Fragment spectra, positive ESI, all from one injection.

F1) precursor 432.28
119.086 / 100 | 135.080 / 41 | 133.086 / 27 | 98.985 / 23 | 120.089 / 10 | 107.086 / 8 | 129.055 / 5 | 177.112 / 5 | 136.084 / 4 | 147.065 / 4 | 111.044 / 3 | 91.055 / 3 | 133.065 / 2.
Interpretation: Low-mass fragments fit 119.086 C9H11+, 107.086 C8H11+. tR 21.4 min.

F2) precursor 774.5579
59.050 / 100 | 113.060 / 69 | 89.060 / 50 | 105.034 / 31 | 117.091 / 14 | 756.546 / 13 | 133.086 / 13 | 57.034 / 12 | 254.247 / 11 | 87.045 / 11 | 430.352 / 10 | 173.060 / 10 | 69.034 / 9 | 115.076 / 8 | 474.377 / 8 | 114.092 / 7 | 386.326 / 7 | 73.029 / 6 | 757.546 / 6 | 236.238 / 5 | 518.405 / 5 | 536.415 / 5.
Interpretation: Low-mass fragments fit 117.091 C6H13O2+, 115.076 C6H11O2+, 114.092 C6H12NO+, 113.060 C6H9O2+, 89.060 C4H9O2+, 87.045 C4H7O2+, 73.029 C3H5O2+, 69.034 C4H5O+, 59.050 C3H7O+. tR 21.4 min.

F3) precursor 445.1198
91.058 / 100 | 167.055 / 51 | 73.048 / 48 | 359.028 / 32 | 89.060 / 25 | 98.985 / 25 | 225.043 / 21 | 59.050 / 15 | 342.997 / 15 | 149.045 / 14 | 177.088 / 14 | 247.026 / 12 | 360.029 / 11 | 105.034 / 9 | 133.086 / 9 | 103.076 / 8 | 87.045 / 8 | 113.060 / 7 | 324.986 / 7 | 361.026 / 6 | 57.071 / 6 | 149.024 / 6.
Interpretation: Low-mass fragments fit 113.060 C6H9O2+, 103.076 C5H11O2+, 89.060 C4H9O2+, 87.045 C4H7O2+, 59.050 C3H7O+. tR 21.4 min.

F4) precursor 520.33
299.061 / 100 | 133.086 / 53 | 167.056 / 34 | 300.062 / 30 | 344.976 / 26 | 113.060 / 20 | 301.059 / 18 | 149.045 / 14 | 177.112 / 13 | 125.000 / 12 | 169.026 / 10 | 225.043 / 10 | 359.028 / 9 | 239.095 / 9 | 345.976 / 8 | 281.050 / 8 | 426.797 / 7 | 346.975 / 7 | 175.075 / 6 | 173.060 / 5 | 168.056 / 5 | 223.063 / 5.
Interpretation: Reads as siloxane background ion. tR 21.4 min.

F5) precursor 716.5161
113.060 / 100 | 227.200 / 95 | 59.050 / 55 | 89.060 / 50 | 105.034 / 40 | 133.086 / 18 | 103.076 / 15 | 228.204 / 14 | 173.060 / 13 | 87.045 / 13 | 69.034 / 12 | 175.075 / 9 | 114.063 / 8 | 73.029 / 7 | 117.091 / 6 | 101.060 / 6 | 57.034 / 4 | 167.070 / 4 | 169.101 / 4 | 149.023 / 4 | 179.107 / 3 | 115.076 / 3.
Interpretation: Low-mass fragments fit 117.091 C6H13O2+, 113.060 C6H9O2+, 103.076 C5H11O2+, 101.060 C5H9O2+, 89.060 C4H9O2+, 87.045 C4H7O2+, 73.029 C3H5O2+, 69.034 C4H5O+, 59.050 C3H7O+. tR 21.4 min.

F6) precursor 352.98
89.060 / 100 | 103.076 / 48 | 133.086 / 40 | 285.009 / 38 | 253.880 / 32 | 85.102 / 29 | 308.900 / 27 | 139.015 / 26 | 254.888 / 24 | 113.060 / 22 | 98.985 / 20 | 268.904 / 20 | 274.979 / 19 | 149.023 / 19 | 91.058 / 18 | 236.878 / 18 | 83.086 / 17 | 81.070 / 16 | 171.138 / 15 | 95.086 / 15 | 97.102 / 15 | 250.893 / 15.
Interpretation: Low-mass fragments fit 113.060 C6H9O2+, 103.076 C5H11O2+, 97.102 C7H13+, 95.086 C7H11+, 89.060 C4H9O2+, 85.102 C6H13+, 83.086 C6H11+, 81.070 C6H9+. tR 21.4 min.

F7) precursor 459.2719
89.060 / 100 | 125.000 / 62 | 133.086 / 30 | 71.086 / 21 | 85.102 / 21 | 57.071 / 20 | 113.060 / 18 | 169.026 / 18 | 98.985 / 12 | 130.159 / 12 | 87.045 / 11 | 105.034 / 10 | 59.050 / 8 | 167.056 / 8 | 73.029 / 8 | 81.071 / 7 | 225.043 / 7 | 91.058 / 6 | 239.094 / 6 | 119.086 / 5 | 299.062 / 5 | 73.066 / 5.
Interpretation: Low-mass fragments fit 130.159 C8H20N+, 119.086 C9H11+, 113.060 C6H9O2+, 89.060 C4H9O2+, 87.045 C4H7O2+, 85.102 C6H13+, 81.071 C6H9+, 73.029 C3H5O2+, 71.086 C5H11+, 59.050 C3H7O+. tR 21.5 min.

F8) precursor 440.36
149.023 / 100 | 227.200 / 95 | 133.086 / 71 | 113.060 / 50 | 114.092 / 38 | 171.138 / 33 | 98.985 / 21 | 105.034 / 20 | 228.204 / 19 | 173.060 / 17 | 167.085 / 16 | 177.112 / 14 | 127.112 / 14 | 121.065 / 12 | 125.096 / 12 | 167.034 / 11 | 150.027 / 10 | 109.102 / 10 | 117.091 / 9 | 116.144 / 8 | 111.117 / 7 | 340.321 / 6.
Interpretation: Low-mass fragments fit 121.065 C8H9O+, 117.091 C6H13O2+, 116.144 C7H18N+, 114.092 C6H12NO+, 113.060 C6H9O2+, 111.117 C8H15+, 109.102 C8H13+. tR 21.5 min.

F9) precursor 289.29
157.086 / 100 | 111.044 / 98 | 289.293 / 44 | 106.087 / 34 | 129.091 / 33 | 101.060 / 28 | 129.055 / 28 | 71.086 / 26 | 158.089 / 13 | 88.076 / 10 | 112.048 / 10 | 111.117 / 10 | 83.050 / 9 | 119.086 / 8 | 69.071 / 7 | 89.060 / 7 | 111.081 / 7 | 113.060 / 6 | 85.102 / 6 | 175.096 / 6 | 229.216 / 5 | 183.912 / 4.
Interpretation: Low-mass fragments fit 119.086 C9H11+, 111.117 C8H15+, 89.060 C4H9O2+, 88.076 C4H10NO+, 85.102 C6H13+, 83.050 C5H7O+, 71.086 C5H11+, 69.071 C5H9+. tR 21.5 min.

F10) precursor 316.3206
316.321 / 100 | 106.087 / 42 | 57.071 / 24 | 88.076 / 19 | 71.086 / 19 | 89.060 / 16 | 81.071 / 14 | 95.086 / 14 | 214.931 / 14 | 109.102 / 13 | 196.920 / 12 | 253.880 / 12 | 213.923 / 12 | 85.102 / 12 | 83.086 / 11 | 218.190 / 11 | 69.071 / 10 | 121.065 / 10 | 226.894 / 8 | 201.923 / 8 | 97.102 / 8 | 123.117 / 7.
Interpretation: Low-mass fragments fit 109.102 C8H13+, 106.087 C4H12NO2+, 97.102 C7H13+, 95.086 C7H11+, 89.060 C4H9O2+, 88.076 C4H10NO+, 85.102 C6H13+, 83.086 C6H11+, 81.071 C6H9+, 71.086 C5H11+, 69.071 C5H9+. tR 21.5 min.

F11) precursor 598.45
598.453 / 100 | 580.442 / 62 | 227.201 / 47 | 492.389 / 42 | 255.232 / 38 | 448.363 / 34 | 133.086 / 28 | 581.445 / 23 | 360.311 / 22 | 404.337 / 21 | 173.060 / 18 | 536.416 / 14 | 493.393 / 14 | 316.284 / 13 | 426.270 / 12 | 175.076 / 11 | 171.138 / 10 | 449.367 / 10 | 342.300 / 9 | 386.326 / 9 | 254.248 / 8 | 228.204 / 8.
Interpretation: No annotation. tR 21.5 min.

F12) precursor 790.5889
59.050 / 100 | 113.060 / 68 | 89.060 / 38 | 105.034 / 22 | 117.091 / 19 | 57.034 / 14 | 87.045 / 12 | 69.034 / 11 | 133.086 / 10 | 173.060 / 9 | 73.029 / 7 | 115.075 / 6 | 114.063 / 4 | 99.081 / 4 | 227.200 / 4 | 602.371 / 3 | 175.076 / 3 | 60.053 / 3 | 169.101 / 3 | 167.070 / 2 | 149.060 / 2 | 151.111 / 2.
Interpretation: Low-mass fragments fit 117.091 C6H13O2+, 113.060 C6H9O2+, 89.060 C4H9O2+, 87.045 C4H7O2+, 73.029 C3H5O2+, 69.034 C4H5O+, 59.050 C3H7O+, 57.034 C3H5O+. tR 21.5 min.

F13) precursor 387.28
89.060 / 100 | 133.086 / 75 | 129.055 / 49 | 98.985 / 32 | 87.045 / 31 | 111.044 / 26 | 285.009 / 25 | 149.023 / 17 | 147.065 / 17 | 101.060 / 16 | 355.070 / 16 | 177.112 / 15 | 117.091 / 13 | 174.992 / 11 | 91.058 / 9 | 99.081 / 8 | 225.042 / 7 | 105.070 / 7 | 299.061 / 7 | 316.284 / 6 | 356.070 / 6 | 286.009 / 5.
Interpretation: Low-mass fragments fit 117.091 C6H13O2+, 111.044 C6H7O2+, 105.070 C8H9+, 101.060 C5H9O2+, 99.081 C6H11O+, 89.060 C4H9O2+, 87.045 C4H7O2+. tR 21.5 min.

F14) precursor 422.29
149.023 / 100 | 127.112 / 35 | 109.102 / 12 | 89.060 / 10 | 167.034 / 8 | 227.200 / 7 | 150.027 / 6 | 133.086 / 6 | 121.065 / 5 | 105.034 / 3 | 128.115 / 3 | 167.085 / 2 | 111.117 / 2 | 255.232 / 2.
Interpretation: Low-mass fragments fit 127.112 C8H15O+, 109.102 C8H13+, 89.060 C4H9O2+. tR 21.5 min.

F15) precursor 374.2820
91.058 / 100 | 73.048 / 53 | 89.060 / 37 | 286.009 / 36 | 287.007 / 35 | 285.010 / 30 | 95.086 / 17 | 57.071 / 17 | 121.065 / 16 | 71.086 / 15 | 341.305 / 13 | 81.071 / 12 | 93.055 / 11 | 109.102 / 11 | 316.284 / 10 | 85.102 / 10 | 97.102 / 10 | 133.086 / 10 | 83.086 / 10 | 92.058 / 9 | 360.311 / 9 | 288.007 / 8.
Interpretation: Low-mass fragments fit 121.065 C8H9O+, 109.102 C8H13+, 97.102 C7H13+, 95.086 C7H11+, 93.055 C3H9O3+, 89.060 C4H9O2+, 85.102 C6H13+, 83.086 C6H11+, 81.071 C6H9+, 71.086 C5H11+. tR 21.5 min.

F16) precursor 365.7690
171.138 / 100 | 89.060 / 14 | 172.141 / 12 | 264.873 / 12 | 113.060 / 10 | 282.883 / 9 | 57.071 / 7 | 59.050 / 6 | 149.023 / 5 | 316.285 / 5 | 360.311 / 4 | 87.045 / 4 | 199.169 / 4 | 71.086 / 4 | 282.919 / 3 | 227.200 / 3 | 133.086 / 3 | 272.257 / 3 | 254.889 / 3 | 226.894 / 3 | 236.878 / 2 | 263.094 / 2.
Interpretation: Low-mass fragments fit 113.060 C6H9O2+, 89.060 C4H9O2+, 59.050 C3H7O+, 57.071 C4H9+. tR 21.5 min.

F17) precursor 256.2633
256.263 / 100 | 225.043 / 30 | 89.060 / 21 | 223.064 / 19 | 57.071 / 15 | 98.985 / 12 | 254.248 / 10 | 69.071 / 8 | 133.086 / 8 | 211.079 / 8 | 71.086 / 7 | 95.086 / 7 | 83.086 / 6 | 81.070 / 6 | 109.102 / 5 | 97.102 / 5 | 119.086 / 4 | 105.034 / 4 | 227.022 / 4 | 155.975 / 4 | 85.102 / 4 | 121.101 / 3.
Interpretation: Low-mass fragments fit 97.102 C7H13+, 85.102 C6H13+, 83.086 C6H11+, 71.086 C5H11+, 69.071 C5H9+. tR 21.5 min.

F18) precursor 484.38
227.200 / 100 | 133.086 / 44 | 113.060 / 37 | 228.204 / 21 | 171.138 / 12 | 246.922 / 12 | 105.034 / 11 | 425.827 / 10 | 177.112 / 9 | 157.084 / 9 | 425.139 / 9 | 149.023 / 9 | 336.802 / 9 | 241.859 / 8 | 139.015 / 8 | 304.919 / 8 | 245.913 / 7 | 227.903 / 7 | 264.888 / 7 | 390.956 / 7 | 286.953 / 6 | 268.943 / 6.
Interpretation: Low-mass fragments fit 113.060 C6H9O2+. tR 21.5 min.

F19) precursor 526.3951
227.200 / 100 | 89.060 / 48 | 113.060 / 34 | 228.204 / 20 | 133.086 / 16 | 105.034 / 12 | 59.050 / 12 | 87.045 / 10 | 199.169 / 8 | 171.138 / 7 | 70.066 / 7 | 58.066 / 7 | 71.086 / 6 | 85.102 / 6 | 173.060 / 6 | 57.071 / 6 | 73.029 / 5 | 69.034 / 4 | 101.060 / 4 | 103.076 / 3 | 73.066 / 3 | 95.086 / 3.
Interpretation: Low-mass fragments fit 113.060 C6H9O2+, 89.060 C4H9O2+, 87.045 C4H7O2+, 85.102 C6H13+, 71.086 C5H11+, 70.066 C4H8N+, 59.050 C3H7O+, 58.066 C3H8N+. tR 21.6 min.

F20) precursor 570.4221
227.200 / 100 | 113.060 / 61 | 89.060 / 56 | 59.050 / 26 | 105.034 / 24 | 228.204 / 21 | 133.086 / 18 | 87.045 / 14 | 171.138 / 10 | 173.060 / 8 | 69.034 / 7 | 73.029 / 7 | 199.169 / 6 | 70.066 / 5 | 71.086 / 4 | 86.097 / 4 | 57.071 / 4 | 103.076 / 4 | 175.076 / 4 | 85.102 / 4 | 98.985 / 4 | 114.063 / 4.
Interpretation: Low-mass fragments fit 113.060 C6H9O2+, 89.060 C4H9O2+, 87.045 C4H7O2+, 73.029 C3H5O2+, 69.034 C4H5O+, 59.050 C3H7O+. tR 21.6 min.

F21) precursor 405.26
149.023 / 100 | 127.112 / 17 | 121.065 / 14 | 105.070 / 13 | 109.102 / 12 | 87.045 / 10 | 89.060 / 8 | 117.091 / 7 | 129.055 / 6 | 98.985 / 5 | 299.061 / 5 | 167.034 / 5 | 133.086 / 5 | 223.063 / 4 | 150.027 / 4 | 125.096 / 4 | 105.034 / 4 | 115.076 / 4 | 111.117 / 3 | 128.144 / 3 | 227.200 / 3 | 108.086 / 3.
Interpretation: Low-mass fragments fit 127.112 C8H15O+, 121.065 C8H9O+, 117.091 C6H13O2+, 109.102 C8H13+, 105.070 C8H9+, 89.060 C4H9O2+, 87.045 C4H7O2+. tR 21.6 min.

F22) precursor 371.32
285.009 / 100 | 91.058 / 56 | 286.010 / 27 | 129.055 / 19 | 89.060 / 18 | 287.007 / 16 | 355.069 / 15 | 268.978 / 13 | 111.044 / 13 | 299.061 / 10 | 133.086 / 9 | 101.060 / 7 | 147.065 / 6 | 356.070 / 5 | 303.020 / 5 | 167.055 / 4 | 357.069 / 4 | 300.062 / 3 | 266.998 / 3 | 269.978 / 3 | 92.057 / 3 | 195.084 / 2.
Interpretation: Reads as siloxane background ion. tR 21.6 min.

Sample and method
Organism or sample type: Theonella swinhoei
Acquired on: Q Exactive
Material: whole sponge
Strain: yellow chemotype
Study: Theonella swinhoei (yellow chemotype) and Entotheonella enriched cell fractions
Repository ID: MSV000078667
